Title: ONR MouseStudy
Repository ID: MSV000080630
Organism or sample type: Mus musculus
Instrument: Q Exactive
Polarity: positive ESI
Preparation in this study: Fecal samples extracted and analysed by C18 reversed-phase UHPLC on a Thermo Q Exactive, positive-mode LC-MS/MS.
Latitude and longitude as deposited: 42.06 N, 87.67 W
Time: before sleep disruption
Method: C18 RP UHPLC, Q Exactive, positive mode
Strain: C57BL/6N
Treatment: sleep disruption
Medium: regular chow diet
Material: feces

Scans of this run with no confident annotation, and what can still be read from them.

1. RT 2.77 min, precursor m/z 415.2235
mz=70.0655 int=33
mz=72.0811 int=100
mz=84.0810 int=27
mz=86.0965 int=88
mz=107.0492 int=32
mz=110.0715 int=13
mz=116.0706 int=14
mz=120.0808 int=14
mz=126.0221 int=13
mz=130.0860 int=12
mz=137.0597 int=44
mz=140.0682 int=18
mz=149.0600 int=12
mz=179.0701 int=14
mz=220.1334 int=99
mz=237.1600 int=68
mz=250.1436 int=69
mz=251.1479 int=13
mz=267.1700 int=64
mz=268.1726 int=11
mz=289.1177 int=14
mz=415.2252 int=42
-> C23H31N2O5+; most likely C23H30N2O5 as [M+H]+. No structure assigned. (p = 0.81).
Peaks:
70.0655 C4H8N+
72.0811 C4H10N+
84.0810 C5H10N+
86.0965 C5H12N+
107.0492 C7H7O+
116.0706 C5H10NO2+
120.0808 C8H10N+
130.0860 C6H12NO2+
137.0597 C8H9O2+
149.0600 C9H9O2+
179.0701 C10H11O3+
220.1334 C13H18NO2+
237.1600 C13H21N2O2+
250.1436 C14H20NO3+
267.1700 C14H23N2O3+
289.1177 C15H17N2O4+
415.2252 C23H31N2O5+ (precursor)
Candidates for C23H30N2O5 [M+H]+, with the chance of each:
COc1cc(CCC(=O)NCCCCNC(=O)CCc2ccc(O)cc2)ccc1O (in silico), p=14%
not listed, p=86%

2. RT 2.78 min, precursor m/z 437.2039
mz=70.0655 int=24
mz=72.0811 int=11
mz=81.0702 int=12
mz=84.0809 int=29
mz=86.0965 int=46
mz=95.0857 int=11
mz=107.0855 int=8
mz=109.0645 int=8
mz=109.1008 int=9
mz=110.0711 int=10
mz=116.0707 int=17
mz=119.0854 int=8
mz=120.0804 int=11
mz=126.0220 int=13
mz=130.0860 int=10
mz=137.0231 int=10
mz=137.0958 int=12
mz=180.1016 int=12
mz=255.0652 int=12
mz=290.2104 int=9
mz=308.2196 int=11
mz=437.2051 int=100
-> C23H30N2NaO5+; most likely C23H30N2O5 as [M+Na]+. No structure assigned. This ion alone may not settle the call. (p = 0.76).
Peaks:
70.0655 C4H8N+
72.0811 C4H10N+
81.0702 C6H9+
84.0809 C5H10N+
86.0965 C5H12N+
95.0857 C7H11+
107.0855 C8H11+
109.0645 C7H9O+
109.1008 C8H13+
116.0707 C5H10NO2+
119.0854 C9H11+
120.0804 C8H10N+
130.0860 C6H12NO2+
137.0231 C7H5O3+
137.0958 C9H13O+
180.1016 C10H14NO2+
255.0652 C15H11O4+
290.2104 C18H28NO2+
437.2051 C23H30N2NaO5+ (precursor)

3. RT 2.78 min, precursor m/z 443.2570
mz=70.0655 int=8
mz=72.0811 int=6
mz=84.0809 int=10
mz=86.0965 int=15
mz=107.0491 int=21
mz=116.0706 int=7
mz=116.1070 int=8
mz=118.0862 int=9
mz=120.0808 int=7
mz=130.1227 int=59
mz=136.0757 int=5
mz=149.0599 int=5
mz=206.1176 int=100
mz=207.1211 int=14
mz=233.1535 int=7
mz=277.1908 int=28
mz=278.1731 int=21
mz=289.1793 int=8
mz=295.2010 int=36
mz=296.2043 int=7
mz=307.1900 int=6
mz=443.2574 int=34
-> Tentative composition C25H35N2O5+. A better scan would help confirm this. (p = 0.56).
Peaks:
70.0655 C4H8N+
72.0811 C4H10N+
84.0809 C5H10N+
86.0965 C5H12N+
107.0491 C7H7O+
116.0706 C5H10NO2+
116.1070 C6H14NO+
118.0862 C5H12NO2+
120.0808 C8H10N+
130.1227 C7H16NO+
136.0757 C8H10NO+
149.0599 C9H9O2+
206.1176 C12H16NO2+
233.1535 C15H21O2+
277.1908 C16H25N2O2+
278.1731 C16H24NO3+
289.1793 C18H25O3+
295.2010 C16H27N2O3+
307.1900 C18H27O4+
443.2574 C25H35N2O5+ (precursor)
Candidates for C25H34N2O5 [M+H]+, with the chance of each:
O=C(CCc1ccc(O)cc1)NCCCN(CCCCO)C(=O)CCc1ccc(O)cc1 (in silico), p=10%
not listed, p=90%

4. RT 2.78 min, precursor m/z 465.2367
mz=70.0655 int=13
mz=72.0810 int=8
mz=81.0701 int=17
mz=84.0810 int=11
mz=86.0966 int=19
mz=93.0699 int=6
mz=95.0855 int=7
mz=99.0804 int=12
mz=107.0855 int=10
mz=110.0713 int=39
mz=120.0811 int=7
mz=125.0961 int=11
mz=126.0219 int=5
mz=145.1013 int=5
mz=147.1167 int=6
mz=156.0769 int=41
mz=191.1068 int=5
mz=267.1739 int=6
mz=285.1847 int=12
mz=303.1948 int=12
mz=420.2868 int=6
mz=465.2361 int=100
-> Tentative composition C25H34N2NaO5+. This ion alone may not settle the call. (p = 0.67).
Peaks:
70.0655 C4H8N+
72.0810 C4H10N+
81.0701 C6H9+
84.0810 C5H10N+
86.0966 C5H12N+
93.0699 C7H9+
95.0855 C7H11+
99.0804 C6H11O+
107.0855 C8H11+
120.0811 C8H10N+
125.0961 C8H13O+
145.1013 C11H13+
147.1167 C11H15+
191.1068 C12H15O2+
285.1847 C19H25O2+
465.2361 C25H34N2NaO5+ (precursor)

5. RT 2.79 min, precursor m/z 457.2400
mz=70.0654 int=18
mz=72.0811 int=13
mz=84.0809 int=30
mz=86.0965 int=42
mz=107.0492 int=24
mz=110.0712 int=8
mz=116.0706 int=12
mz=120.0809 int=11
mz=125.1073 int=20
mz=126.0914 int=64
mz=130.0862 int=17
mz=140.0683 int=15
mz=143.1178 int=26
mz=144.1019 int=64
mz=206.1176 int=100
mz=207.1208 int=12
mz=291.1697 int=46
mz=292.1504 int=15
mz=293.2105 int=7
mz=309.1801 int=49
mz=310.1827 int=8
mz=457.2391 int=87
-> Low-mass fragments fit 125.1073 C7H13N2+, 120.0809 C8H10N+, 116.0706 C5H10NO2+, 86.0965 C5H12N+, 84.0809 C5H10N+, 72.0811 C4H10N+, 70.0654 C4H8N+.

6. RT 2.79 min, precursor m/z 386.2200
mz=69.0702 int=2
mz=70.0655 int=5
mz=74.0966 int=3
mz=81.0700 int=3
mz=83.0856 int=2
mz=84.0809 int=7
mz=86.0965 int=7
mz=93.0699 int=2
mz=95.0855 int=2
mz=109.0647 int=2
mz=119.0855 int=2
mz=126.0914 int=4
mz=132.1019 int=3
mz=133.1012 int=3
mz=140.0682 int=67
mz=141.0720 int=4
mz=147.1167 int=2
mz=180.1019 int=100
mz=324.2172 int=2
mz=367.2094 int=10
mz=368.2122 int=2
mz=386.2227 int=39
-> Low-mass fragments fit 86.0965 C5H12N+, 84.0809 C5H10N+.

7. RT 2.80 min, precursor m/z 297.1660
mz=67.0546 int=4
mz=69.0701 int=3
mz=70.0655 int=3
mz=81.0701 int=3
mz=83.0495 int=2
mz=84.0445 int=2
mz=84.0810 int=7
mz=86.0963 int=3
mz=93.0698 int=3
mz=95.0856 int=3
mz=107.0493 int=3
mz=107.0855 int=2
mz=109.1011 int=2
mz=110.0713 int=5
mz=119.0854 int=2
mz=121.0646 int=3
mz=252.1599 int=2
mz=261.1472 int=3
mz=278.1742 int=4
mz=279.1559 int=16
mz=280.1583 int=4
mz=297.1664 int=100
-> Formula candidates: C11H25N2O7+, score 0.24. Losses from the precursor: H2O to 279.1559. Low-mass fragments fit 119.0854 C9H11+, 109.1011 C8H13+, 107.0855 C8H11+, 95.0856 C7H11+, 93.0698 C7H9+, 86.0963 C5H12N+, 84.0810 C5H10N+, 84.0445 C4H6NO+, 81.0701 C6H9+, 70.0655 C4H8N+, 69.0701 C5H9+, 67.0546 C5H7+.

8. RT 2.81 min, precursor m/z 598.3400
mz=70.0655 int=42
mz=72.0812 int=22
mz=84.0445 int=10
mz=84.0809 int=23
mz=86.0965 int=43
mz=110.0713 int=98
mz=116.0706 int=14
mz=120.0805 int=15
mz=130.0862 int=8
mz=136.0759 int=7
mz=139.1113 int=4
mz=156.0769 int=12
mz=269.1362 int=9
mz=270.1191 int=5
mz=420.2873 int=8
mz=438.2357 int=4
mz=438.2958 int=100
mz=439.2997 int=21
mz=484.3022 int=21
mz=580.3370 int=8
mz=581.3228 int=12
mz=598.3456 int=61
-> Low-mass fragments fit 120.0805 C8H10N+, 116.0706 C5H10NO2+, 86.0965 C5H12N+, 84.0809 C5H10N+, 84.0445 C4H6NO+, 72.0812 C4H10N+, 70.0655 C4H8N+.
